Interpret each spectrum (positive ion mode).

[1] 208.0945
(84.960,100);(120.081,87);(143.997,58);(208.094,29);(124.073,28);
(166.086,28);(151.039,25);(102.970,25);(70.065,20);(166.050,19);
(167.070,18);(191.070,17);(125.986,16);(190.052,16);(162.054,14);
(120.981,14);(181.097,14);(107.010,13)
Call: Best ion formula, uncertain: C9H15NNaO3+. This ion alone may not settle the call. Retention time: 32 s.

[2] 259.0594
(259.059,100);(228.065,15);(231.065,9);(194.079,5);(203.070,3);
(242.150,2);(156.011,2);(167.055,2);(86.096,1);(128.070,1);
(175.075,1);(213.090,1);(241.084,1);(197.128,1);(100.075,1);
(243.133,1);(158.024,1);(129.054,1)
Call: Best ion formula, uncertain: C14H11O5+. Retention time: 33 s.

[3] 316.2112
(316.211,100) "C16H30NO5+ precursor";(216.123,78) "C10H18NO4+";(176.091,22) "C7H14NO4+";(159.065,16) "C7H11O4+";(102.091,15) "C5H12NO+";
(123.116,6) "C9H15+";(217.126,5);(85.065,5) "C5H9O+";(115.039,4) "C5H7O3+";(228.065,4);
(159.028,4) "C6H7O5+";(84.081,4) "C5H10N+";(272.091,4);(116.070,3) "C5H10NO2+";(144.065,3);
(81.070,3);(184.170,3);(57.070,2)
Call: [M+H]+ of C16H29NO5; best candidate, uncertain: COC(=O)CCC(=O)OCCN1C(C)(C)CC(O)CC1(C)C. Confidence 0.64. Retention time: 34 s.
Structure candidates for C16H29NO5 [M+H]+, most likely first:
  64% COC(=O)CCC(=O)OCCN1C(C)(C)CC(O)CC1(C)C
  6% C=C(CC(=O)OC)OOCCN1C(C)(C)CC(O)CC1(C)C
  3% COC(=O)CCC(=O)OCCN1C(C)(C)CCC(O)C1(C)C
  27% none of these

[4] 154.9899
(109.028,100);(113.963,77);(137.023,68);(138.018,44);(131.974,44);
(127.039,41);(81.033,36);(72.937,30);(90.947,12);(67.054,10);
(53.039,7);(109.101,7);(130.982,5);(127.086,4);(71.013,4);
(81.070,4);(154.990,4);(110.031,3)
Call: Likely iron adduct ion: FeC4H7N2O+. Confidence 0.93. Retention time: 35 s.

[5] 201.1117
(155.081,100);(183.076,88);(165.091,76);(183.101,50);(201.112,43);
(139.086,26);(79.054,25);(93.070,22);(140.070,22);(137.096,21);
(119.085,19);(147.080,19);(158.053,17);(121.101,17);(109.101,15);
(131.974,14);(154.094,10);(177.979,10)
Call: Likely formula C10H16O4 ([M+H]+, ion C10H17O4+). Retention time: 35 s.

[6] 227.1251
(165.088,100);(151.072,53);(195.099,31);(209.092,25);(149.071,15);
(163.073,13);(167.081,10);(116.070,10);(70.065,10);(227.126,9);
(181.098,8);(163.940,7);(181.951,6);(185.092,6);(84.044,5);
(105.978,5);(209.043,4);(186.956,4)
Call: Neutral losses: CH4O to 195.099. Small ions: 167.081 C8H11N2O2+, 70.065 C4H8N+. Candidate ion formulas, none certain: C8H15N6O2+, score 0.37. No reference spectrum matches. Retention time: 36 s.

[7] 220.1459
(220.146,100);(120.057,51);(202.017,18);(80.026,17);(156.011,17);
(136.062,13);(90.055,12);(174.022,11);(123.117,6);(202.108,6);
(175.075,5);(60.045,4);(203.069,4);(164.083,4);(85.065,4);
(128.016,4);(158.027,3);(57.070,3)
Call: Likely formula C11H22ClNO ([M+H]+, ion C11H23ClNO+). Retention time: 38 s.

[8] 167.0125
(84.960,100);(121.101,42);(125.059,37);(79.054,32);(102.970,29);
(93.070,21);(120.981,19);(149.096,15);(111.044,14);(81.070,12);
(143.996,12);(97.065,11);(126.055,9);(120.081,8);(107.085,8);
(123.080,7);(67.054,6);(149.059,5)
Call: Likely calcium adduct ion: CaC5H7N2O2+. This scan alone may not settle the call. Confidence 0.87. Retention time: 39 s.

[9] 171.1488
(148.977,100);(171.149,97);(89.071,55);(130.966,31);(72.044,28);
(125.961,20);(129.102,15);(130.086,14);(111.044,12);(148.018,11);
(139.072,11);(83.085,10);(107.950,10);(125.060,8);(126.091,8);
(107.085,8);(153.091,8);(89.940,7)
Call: Best ion formula, uncertain: C9H19N2O+. Retention time: 39 s.

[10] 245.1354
(165.088,100) "C6H9N6+ loss of C2H8O3";(195.099,62) "C7H11N6O+ loss of CH6O2";(151.072,39);(227.125,19) "C8H15N6O2+ loss of H2O";(163.072,9) "C6H7N6+ loss of C2H10O3";
(181.083,8) "C6H9N6O+ loss of C2H8O2";(183.099,5) "C6H11N6O+ loss of C2H6O2";(213.109,4) "C7H13N6O2+ loss of CH4O";(139.072,3);(166.092,3);
(196.102,3)
Call: Likely formula C8H16N6O3 ([M+H]+, ion C8H17N6O3+). Confidence 0.70. Retention time: 41 s.
Structure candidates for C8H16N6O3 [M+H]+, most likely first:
  30% COCNc1nc(NCO)nc(NCOC)n1
  18% COCN(COC)c1nc(N)nc(NCO)n1
  52% none of these

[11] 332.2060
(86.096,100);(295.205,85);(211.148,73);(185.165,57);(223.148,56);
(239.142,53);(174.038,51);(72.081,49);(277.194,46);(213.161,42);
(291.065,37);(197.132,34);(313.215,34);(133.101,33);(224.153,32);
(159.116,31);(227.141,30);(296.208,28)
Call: Best ion formula, uncertain: C16H30NO6+. This scan alone may not settle the call. Retention time: 41 s.

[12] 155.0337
(109.028,100) "C6H5O2+ loss of CH2O2";(113.963,47);(137.023,44) "C7H5O3+ loss of H2O";(81.033,40) "C5H5O+ loss of C2H2O3";(127.039,29) "C6H7O3+ loss of CO";
(131.974,26);(72.937,20);(155.034,14) "C7H7O4+ precursor";(90.947,7);(53.039,7) "C4H5+";
(67.054,6) "C5H7+ loss of C2O4";(109.101,5);(110.031,5);(71.013,4) "C3H3O2+ loss of C4H4O2";(136.039,4);
(138.027,2);(95.085,2);(81.070,2)
Call: Likely formula C7H6O4 ([M+H]+, ion C7H7O4+). Confidence 0.88. Retention time: 43 s.

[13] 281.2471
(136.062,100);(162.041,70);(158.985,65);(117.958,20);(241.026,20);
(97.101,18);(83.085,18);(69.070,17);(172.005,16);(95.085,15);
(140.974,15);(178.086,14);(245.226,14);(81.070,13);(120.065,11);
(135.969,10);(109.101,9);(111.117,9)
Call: The ion is C18H33O2+. This scan alone may not settle the call. Much of the strong signal is not assigned to this ion. Retention time: 43 s.

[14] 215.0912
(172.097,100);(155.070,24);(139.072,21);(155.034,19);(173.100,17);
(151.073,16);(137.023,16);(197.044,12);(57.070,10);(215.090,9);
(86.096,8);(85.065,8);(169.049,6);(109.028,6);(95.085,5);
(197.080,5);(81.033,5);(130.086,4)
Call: The ion is C10H15O5+. This scan alone may not settle the call. Much of the strong signal is not assigned to this ion. Retention time: 44 s.

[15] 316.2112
(316.211,100) "C16H30NO5+ precursor";(216.123,85) "C10H18NO4+";(176.092,23) "C7H14NO4+";(159.065,18) "C7H11O4+";(102.091,10) "C5H12NO+";
(123.117,6) "C9H15+";(217.126,5);(85.065,5) "C5H9O+";(115.039,4) "C5H7O3+";(84.081,3);
(57.070,3);(99.044,2);(260.150,2);(144.065,2);(81.070,2);
(184.169,2);(275.031,2)
Call: [M+H]+ of C16H29NO5; best candidate, uncertain: COC(=O)CCC(=O)OCCN1C(C)(C)CC(O)CC1(C)C. Confidence 0.66. Retention time: 45 s.
Structure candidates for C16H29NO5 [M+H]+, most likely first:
  66% COC(=O)CCC(=O)OCCN1C(C)(C)CC(O)CC1(C)C
  6% C=C(CC(=O)OC)OOCCN1C(C)(C)CC(O)CC1(C)C
  3% COC(=O)CCC(=O)OCCN1C(C)(C)CCC(O)C1(C)C
  25% none of these

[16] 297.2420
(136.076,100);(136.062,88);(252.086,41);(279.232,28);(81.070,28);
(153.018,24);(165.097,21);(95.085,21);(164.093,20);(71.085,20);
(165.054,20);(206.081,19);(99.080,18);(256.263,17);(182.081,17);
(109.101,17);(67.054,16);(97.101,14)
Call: The ion is C18H33O3+. Much of the strong signal is not assigned to this ion. Retention time: 46 s.

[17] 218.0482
(132.048,100) "C5H10NOS+ loss of C3H2O3";(176.972,63);(104.053,57) "C4H10NS+";(156.065,46) "C7H10NO3+ loss of CH2OS";(190.053,44) "C7H12NO3S+ loss of CO";
(194.982,37);(200.037,36) "C8H10NO3S+ loss of H2O";(87.026,36) "C4H7S+";(218.048,31) "C8H12NO4S+ precursor";(104.034,23) "C3H6NO3+";
(70.065,23) "C4H8N+";(146.961,15) "C3HNO4S+•";(137.060,15) "C8H9O2+ loss of H3NO2S";(128.951,14);(172.043,10) "C7H10NO2S+ loss of CH2O2";
(87.008,9) "C3H3O3+";(183.065,7);(191.071,7)
Call: Best ion formula, uncertain: C8H12NO4S+. Confidence 0.78. Retention time: 47 s.

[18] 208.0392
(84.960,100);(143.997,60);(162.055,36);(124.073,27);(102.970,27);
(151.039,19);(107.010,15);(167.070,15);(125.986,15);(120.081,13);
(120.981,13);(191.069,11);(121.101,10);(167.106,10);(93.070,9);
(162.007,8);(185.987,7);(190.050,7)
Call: Best ion formula, uncertain: C8H11NNaO2S+. This ion alone may not settle the call. Retention time: 49 s.

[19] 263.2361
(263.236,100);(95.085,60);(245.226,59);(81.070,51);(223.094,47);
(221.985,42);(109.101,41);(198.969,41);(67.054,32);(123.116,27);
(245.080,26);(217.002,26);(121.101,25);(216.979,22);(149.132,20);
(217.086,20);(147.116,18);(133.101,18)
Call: Neutral losses: H2O to 245.226. Small ions: 149.132 C11H17+, 147.116 C11H15+, 133.101 C10H13+, 123.116 C9H15+, 109.101 C8H13+, 95.085 C7H11+, 81.070 C6H9+, 67.054 C5H7+. No confident formula. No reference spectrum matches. Retention time: 50 s.

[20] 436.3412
(149.023,100) "C8H5O3+";(71.085,19) "C5H11+";(167.033,14) "C8H7O4+";(57.070,12) "C4H9+";(419.013,3);
(206.064,3);(63.065,2);(67.013,2)
Call: Likely formula C26H42O4 ([M+NH4]+, ion C26H46NO4+). Likely class: Benzene and substituted derivatives. Confidence 0.93. Retention time: 51 s.
Structure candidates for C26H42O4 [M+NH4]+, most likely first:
  11% Dinonyl phthalate, CCCCCCCCCOC(=O)c1ccccc1C(=O)OCCCCCCCCC
  5% Octyl decyl phthalate, CCCCCCCCCCOC(=O)c1ccccc1C(=O)OCCCCCCCC
  4% 1-O-heptyl 2-O-undecyl benzene-1,2-dicarboxylate, CCCCCCCCCCCOC(=O)c1ccccc1C(=O)OCCCCCCC
  3% bis(2-ethylheptyl) benzene-1,2-dicarboxylate, CCCCCC(CC)COC(=O)c1ccccc1C(=O)OCC(CC)CCCCC
  77% none of these

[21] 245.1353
(165.088,100) "C6H9N6+ loss of C2H8O3";(195.099,71) "C7H11N6O+ loss of CH6O2";(151.072,35);(227.125,20) "C8H15N6O2+ loss of H2O";(163.072,10) "C6H7N6+ loss of C2H10O3";
(181.083,9) "C6H9N6O+ loss of C2H8O2";(213.109,5) "C7H13N6O2+ loss of CH4O";(183.099,4) "C6H11N6O+ loss of C2H6O2";(166.092,3);(196.102,3)
Call: Likely formula C8H16N6O3 ([M+H]+, ion C8H17N6O3+). Confidence 0.70. Retention time: 51 s.
Structure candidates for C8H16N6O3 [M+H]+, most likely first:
  30% COCNc1nc(NCO)nc(NCOC)n1
  18% COCN(COC)c1nc(N)nc(NCO)n1
  52% none of these

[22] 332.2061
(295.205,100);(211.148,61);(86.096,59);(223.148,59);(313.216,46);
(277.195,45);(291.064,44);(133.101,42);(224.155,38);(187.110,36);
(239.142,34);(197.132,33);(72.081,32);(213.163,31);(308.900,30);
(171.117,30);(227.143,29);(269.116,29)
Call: Best ion formula, uncertain: C16H30NO6+. This scan alone may not settle the call. Retention time: 51 s.

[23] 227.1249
(163.072,100);(165.088,81) "C8H14NaO2+ loss of C2H6O2";(195.099,70) "C9H16NaO3+ loss of CH4O";(151.072,17) "C7H12NaO2+ loss of C3H8O2";(163.940,7);
(227.126,6) "C10H20NaO4+ precursor";(110.060,5);(181.085,5);(181.951,5);(186.956,3);
(164.075,3);(196.103,3);(209.115,3);(146.117,3);(167.070,3);
(95.085,3);(163.109,3);(86.096,2)
Call: Best ion formula, uncertain: C10H20NaO4+. The call may need more than this one scan. Confidence 0.67. Retention time: 52 s.

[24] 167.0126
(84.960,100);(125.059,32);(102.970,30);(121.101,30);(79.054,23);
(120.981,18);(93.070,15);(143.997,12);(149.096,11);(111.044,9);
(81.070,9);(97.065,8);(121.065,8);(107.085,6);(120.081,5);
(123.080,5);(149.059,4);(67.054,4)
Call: Likely calcium adduct ion: CaC5H7N2O2+. This scan alone may not settle the call. Confidence 0.87. Retention time: 52 s.

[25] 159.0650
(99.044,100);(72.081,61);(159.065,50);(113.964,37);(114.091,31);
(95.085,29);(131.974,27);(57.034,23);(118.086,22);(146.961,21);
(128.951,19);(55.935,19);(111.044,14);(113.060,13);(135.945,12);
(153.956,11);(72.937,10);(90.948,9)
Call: Likely formula C7H10O4 ([M+H]+, ion C7H11O4+). Retention time: 54 s.

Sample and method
Species: Alternaria
Acquired on: Q Exactive
Preparation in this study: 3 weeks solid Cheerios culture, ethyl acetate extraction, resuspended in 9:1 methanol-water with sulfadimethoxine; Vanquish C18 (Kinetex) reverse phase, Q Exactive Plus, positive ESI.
Extract: ethyl acetate
Time: 3 weeks
Method: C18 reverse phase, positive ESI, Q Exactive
Material: fungal culture extract
Dataset: Chemical and Genetic Fungal Diversity
MassIVE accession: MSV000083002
